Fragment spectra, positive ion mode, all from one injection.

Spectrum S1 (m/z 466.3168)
123.1151 ... 7 = C9H15+; 158.0812 ... 14 = C7H12NO3+; 161.1319 ... 8 = C12H17+; 163.0282 ... 6; 185.0928 ... 6; 211.1530 ... 14; 227.1424 ... 11 = C16H19O+; 238.1483 ... 8; 313.1970 ... 7; 319.2430 ... 17 = C24H31+ loss of C2H13NO6; 326.8664 ... 7; 337.2523 ... 25 = C24H33O+ loss of C2H11NO5; 338.2475 ... 9 = C23H32NO+ loss of C3H12O5; 349.8273 ... 7; 371.2490 ... 7; 412.2844 ... 100 = C26H38NO3+ loss of 3 H2O; 413.2832 ... 22; 430.2911 ... 41 = C26H40NO4+ loss of 2 H2O; 431.2975 ... 23; 448.3061 ... 16 = C26H42NO5+ loss of H2O; 464.2798 ... 7; 466.3159 ... 14 = C26H44NO6+ (precursor)
Interpretation: [M+H]+ of C26H43NO6; a weak lead is glycocholic acid, CC(CCC(=O)NCC(=O)O)C1CCC2C3C(O)CC4CC(O)CCC4(C)C3CC(O)C12C or something close to it. Class: Steroids and steroid derivatives. (p = 0.54). It comes off at 3.4 min.
Structure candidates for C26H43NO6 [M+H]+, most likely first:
- glycocholic acid, CC(CCC(=O)NCC(=O)O)C1CCC2C3C(O)CC4CC(O)CCC4(C)C3CC(O)C12C, p=10%
- glycohyocholic acid, CC(CCC(=O)NCC(=O)O)C1CCC2C3C(O)C(O)C4CC(O)CCC4(C)C3CCC12C, p=9%
- CC(CCC(=O)NCC(=O)O)C1CCC2C3(O)CCC4CC(O)CCC4(C)C3CC(O)C12C, p=5%
- CC(CCC(=O)NCC(=O)O)C1CCC2C3CC(O)C4C(O)CCCC4(C)C3CC(O)C12C, p=4%
- CC(CCC(=O)NCC(=O)O)C1CCC2C3CC(O)C4(O)CC(O)CCC4(C)C3CCC12C, p=4%
- not listed, p=68%

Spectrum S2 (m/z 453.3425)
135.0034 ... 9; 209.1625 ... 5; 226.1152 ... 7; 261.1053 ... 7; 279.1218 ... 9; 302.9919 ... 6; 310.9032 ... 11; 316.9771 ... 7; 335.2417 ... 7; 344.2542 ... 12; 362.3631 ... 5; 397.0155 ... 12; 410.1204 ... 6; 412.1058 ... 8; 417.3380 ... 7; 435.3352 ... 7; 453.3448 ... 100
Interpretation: The ion is C24H45N4O4+. A better scan would help confirm this. It comes off at 2.7 min.

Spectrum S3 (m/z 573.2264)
80.9434 ... 6; 97.0282 ... 6 = C5H5O2+; 132.9845 ... 6; 133.0892 ... 8; 144.9808 ... 6; 181.0996 ... 6; 237.1141 ... 5 = C13H17O4+; 302.1485 ... 5; 344.2219 ... 7; 360.2321 ... 6; 377.0007 ... 6; 379.1922 ... 11; 381.2681 ... 6; 397.1995 ... 77 = C22H30NaO5+ loss of C6H8O6; 398.2005 ... 8; 399.2111 ... 9 = C22H32NaO5+ loss of C6H6O6; 404.8968 ... 7; 419.8903 ... 8; 435.9767 ... 6; 438.9447 ... 7; 452.0262 ... 8; 573.2313 ... 100 = C28H38NaO11+ (precursor)
Interpretation: Ion formula probably C28H38NaO11+. A better scan would help confirm this. (p = 0.77). It comes off at 3.5 min.

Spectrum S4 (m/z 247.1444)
83.0178 ... 3; 112.9904 ... 3; 124.0852 ... 5; 143.1138 ... 6; 144.0827 ... 6; 146.0592 ... 21 = C9H8NO+ loss of C5H11NO; 147.0625 ... 4; 160.0711 ... 4; 188.0067 ... 3; 188.0699 ... 100 = C11H10NO2+ loss of C3H9N; 189.0748 ... 25
Interpretation: The ion is C14H19N2O2+. A better scan would help confirm this. (p = 0.98). It comes off at 2.0 min.

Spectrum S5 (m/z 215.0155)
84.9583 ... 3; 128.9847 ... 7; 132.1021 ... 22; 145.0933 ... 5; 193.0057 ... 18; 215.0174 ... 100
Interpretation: Ion formula probably C6H8NaO7+. A better scan would help confirm this. It comes off at 0.3 min.

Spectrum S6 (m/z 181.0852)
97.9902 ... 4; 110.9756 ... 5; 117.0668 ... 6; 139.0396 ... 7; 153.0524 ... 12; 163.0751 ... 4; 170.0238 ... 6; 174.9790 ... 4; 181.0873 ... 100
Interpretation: The ion is C10H13O3+. A better scan would help confirm this. It comes off at 3.4 min.

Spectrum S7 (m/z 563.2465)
149.1366 ... 6; 202.8767 ... 7; 204.0805 ... 5; 220.9409 ... 5; 271.2064 ... 5; 280.1749 ... 6; 293.1526 ... 6; 315.1462 ... 5 = C15H23O7+; 369.2080 ... 7; 387.2123 ... 100 = C21H32NaO5+ loss of C6H8O6; 387.4285 ... 8; 388.2275 ... 15; 389.2213 ... 8 = C19H33O8+ loss of C8H7NaO3; 391.2831 ... 5; 420.9112 ... 5; 429.2052 ... 5; 446.9231 ... 5; 457.8816 ... 5; 458.5005 ... 6; 462.9792 ... 5; 465.9314 ... 5; 563.2435 ... 37 = C27H40NaO11+ (precursor)
Interpretation: Ion formula probably C27H40NaO11+. (p = 0.61). It comes off at 3.5 min.

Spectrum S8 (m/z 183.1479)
85.0614 ... 12; 95.0146 ... 5; 97.9649 ... 9; 113.9645 ... 7; 115.0562 ... 15; 142.9616 ... 9; 156.1388 ... 100 = C9H18NO+ loss of HCN; 157.1414 ... 12; 161.0960 ... 16; 183.1499 ... 43 = C10H19N2O+ (precursor)
Interpretation: C10H19N2O+; most likely C10H18N2O as [M+H]+. No structure assigned. A better scan would help confirm this. (p = 0.90). It comes off at 3.0 min.

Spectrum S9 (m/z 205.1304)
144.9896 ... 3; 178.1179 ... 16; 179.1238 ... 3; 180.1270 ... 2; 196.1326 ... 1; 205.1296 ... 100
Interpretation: The ion is C10H18N2NaO+. A better scan would help confirm this. It comes off at 3.0 min.

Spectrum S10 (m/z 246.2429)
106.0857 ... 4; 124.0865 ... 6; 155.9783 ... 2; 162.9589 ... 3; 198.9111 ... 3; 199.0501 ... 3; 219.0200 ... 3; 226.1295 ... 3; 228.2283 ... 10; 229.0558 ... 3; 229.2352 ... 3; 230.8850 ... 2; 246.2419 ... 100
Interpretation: Ion formula probably C14H32NO2+. A better scan would help confirm this. It comes off at 3.3 min.

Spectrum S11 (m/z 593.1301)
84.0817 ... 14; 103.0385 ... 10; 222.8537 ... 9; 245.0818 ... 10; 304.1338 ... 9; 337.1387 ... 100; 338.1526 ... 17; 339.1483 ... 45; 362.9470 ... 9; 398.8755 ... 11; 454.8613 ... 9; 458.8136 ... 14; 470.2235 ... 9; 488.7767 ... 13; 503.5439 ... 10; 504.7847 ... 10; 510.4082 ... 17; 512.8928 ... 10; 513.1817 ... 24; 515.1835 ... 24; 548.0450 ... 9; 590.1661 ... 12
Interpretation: Low-mass fragments fit 103.0385 C4H7O3+, 84.0817 C5H10N+. No formula scored well. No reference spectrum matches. It comes off at 2.8 min.

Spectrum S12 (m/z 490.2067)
113.0229 ... 5 = C5H5O3+; 131.0468 ... 5; 141.0173 ... 7 = C6H5O4+; 164.0753 ... 6; 164.1064 ... 14 = C10H14NO+; 169.0641 ... 8 = C12H9O+; 197.0576 ... 10 = C13H9O2+; 201.0932 ... 6 = C13H13O2+; 229.0848 ... 15 = C14H13O3+; 244.8829 ... 5; 298.9375 ... 5; 314.1740 ... 100 = C19H24NO3+ loss of C6H8O6; 315.1751 ... 15; 328.9083 ... 8; 352.8613 ... 6; 383.0266 ... 7; 389.9357 ... 7; 396.9835 ... 5; 405.0717 ... 5; 488.0695 ... 6; 488.2989 ... 14; 488.3910 ... 8
Interpretation: C25H32NO9+; most likely C25H31NO9 as [M+H]+. No structure assigned. Class: Organooxygen compounds. A better scan would help confirm this. (p = 0.81). It comes off at 3.2 min.
Structure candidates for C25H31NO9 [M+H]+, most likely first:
- COc1cc(C=CC=CC=CC(=O)N2CCCCC2)ccc1OC1OC(C(=O)O)C(O)C(O)C1O (in silico), p=10%
- not listed, p=90%

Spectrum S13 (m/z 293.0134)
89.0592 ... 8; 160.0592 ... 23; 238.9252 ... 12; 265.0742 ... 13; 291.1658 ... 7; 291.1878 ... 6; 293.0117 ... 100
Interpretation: The ion is C9H10N4NaO2S2+. This ion alone may not settle the call. It comes off at 2.5 min.

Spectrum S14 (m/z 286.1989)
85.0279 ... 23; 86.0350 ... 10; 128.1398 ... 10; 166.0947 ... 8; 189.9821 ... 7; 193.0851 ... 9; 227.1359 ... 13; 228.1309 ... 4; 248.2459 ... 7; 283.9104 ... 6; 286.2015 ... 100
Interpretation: The ion is C15H28NO4+. A better scan would help confirm this. It comes off at 2.9 min.

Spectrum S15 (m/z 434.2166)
175.0383 ... 1; 199.1109 ... 2 = C14H15O+; 201.1267 ... 3 = C14H17O+; 227.1423 ... 1; 254.9238 ... 1; 258.1844 ... 24 = C17H24NO+ loss of C6H8O6; 259.1894 ... 2; 264.2139 ... 1; 280.9039 ... 1; 325.0424 ... 1; 358.0244 ... 1; 362.9734 ... 1; 372.9900 ... 1; 373.4532 ... 1; 387.1737 ... 1; 393.1227 ... 1; 397.4655 ... 1; 411.0755 ... 1; 413.4828 ... 1; 431.1423 ... 1; 434.2177 ... 100 = C23H32NO7+ (precursor)
Interpretation: [M+H]+ of C23H31NO7; a weak lead is dextrorphan O-glucuronide, CN1CCC23CCCCC2C1Cc1ccc(OC2OC(C(=O)O)C(O)C(O)C2O)cc13 or something close to it. Class: Morphinans. (p = 0.65). It comes off at 2.2 min.
Structure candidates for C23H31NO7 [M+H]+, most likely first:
- dextrorphan O-glucuronide, CN1CCC23CCCCC2C1Cc1ccc(OC2OC(C(=O)O)C(O)C(O)C2O)cc13, p=65%
- C[N+]1(C2OC(C(=O)[O-])C(O)C(O)C2O)CCC23CCCCC2C1Cc1ccc(O)cc13 (in silico), p=3%
- not listed, p=32%

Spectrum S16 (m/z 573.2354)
113.0246 ... 11 = C5H5O3+; 244.2822 ... 14; 267.1173 ... 8; 353.9134 ... 6; 383.2228 ... 9; 397.1979 ... 100 = C22H30NaO5+ loss of C6H8O6; 398.2040 ... 24; 398.8740 ... 6; 399.2225 ... 6; 401.2271 ... 8 = C22H34NaO5+ loss of C6H4O6; 402.2318 ... 9; 434.9184 ... 5; 504.8292 ... 8; 526.8208 ... 9; 532.9940 ... 6; 547.0606 ... 6; 570.9808 ... 7; 573.2327 ... 46 = C28H38NaO11+ (precursor)
Interpretation: Ion formula probably C28H38NaO11+. A better scan would help confirm this. (p = 0.78). It comes off at 3.5 min.

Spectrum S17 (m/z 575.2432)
142.9421 ... 18; 199.0202 ... 13; 222.1031 ... 11; 236.8523 ... 12; 363.2083 ... 10; 371.7553 ... 9; 381.1973 ... 10; 386.0138 ... 9; 399.2121 ... 100 = C22H32NaO5+ loss of C6H8O6; 400.2132 ... 29; 401.2205 ... 17 = C20H33O8+ loss of C8H7NaO3; 448.9400 ... 9; 455.2712 ... 19; 465.6542 ... 14; 465.8744 ... 12; 477.9014 ... 12; 486.8737 ... 8; 494.2922 ... 9; 515.0305 ... 10; 536.9915 ... 9; 573.2328 ... 11; 575.2437 ... 90 = C28H40NaO11+ (precursor)
Interpretation: Ion formula probably C28H40NaO11+. A better scan would help confirm this. (p = 0.79). It comes off at 3.4 min.

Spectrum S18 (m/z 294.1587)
114.0555 ... 2; 132.0646 ... 38 = C5H10NO3+ loss of C7H14O4; 133.0694 ... 4; 143.9888 ... 1; 160.0598 ... 100 = C6H10NO4+ loss of C6H14O3; 161.0607 ... 9; 162.0677 ... 2; 188.0818 ... 1; 203.0105 ... 1; 227.1242 ... 1; 230.1401 ... 3; 247.0952 ... 4; 258.1352 ... 2; 259.1370 ... 2; 276.1428 ... 9 = C12H22NO6+ loss of H2O; 277.1423 ... 1
Interpretation: C12H24NO7+; most likely C12H23NO7 as [M+H]+. No structure assigned. Class: Carboxylic acids and derivatives. (p = 0.77). It comes off at 0.5 min.

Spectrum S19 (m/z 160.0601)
86.0595 ... 6 = C4H8NO+ loss of C2H2O3; 88.0382 ... 22 = C3H6NO2+ loss of C3H4O2; 102.0524 ... 7; 114.0521 ... 8; 128.0210 ... 5; 132.0644 ... 77 = C5H10NO3+ loss of CO; 160.0611 ... 100 = C6H10NO4+ (precursor)
Interpretation: The ion is C6H10NO4+. A better scan would help confirm this. (p = 0.94). It comes off at 0.3 min.
Structure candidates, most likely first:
- 2-(2-oxomorpholin-4-yl)acetic acid, O=C(O)CN1CCOC(=O)C1 as [M+H]+, p=9%
- N-(2-hydroxyethyl)iminodiacetic acid, O=C(O)CN(CCO)CC(=O)O as [M+H-H2O]+, p=6%
- not listed, p=85%

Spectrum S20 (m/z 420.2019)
90.1000 ... 2; 144.0586 ... 3; 159.0233 ... 2; 185.0966 ... 3 = C13H13O+; 199.1097 ... 3 = C14H15O+; 201.1260 ... 2 = C14H17O+; 201.1602 ... 2; 227.1461 ... 1; 228.1386 ... 1 = C15H18NO+ loss of C7H12O6; 244.1708 ... 22 = C16H22NO+ loss of C6H8O6; 245.1745 ... 12 = C13H25O4+ loss of C9H5NO3; 246.9211 ... 2; 300.9154 ... 2; 306.9182 ... 2; 350.9622 ... 3; 360.4285 ... 2; 363.2165 ... 2; 378.0870 ... 2; 380.8289 ... 1; 383.8820 ... 1; 400.4624 ... 2; 420.2022 ... 100 = C22H30NO7+ (precursor)
Interpretation: [M+H]+ of C22H29NO7; a weak lead is O=C(O)C1OC(Oc2ccc3c(c2)C24CCCCC2C(C3)NCC4)C(O)C(O)C1O or something close to it. (p = 0.59). It comes off at 2.2 min.
Structure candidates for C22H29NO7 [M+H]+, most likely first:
- O=C(O)C1OC(Oc2ccc3c(c2)C24CCCCC2C(C3)NCC4)C(O)C(O)C1O, p=59%
- not listed, p=41%

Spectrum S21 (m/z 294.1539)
88.0368 ... 1; 114.0544 ... 2; 132.0644 ... 22 = C5H10NO3+ loss of C7H14O4; 133.0683 ... 3; 160.0595 ... 100 = C6H10NO4+ loss of C6H14O3; 161.0654 ... 5; 162.0642 ... 2; 230.1392 ... 3; 247.0913 ... 4; 248.0989 ... 1; 258.1323 ... 1; 276.1467 ... 9 = C12H22NO6+ loss of H2O; 277.1505 ... 1
Interpretation: C12H24NO7+; most likely C12H23NO7 as [M+H]+. No structure assigned. Class: Carboxylic acids and derivatives. (p = 0.77). It comes off at 0.4 min.

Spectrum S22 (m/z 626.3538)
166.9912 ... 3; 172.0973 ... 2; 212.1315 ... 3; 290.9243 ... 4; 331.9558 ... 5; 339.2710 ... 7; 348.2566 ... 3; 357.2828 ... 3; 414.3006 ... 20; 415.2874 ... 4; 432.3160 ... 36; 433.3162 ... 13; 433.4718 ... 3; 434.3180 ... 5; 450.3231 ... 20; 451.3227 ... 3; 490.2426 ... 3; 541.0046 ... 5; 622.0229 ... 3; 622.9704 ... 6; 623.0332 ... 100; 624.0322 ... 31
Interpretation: C32H52NO11+; most likely C32H51NO11 as [M+H]+. No structure assigned. Much of the strong signal is not assigned to this ion. It comes off at 3.4 min.

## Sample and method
Sample origin: Homo sapiens
Mass spectrometer: maXis
Preparation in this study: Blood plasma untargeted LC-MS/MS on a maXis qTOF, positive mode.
Material: blood plasma
Clinical group: after antibiotics
Treatment: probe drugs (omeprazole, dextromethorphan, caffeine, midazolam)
Method: LC-MS/MS positive mode maXis
Time: 480 min after dosing
Title: INN - Drug Metabolism Blood
Repository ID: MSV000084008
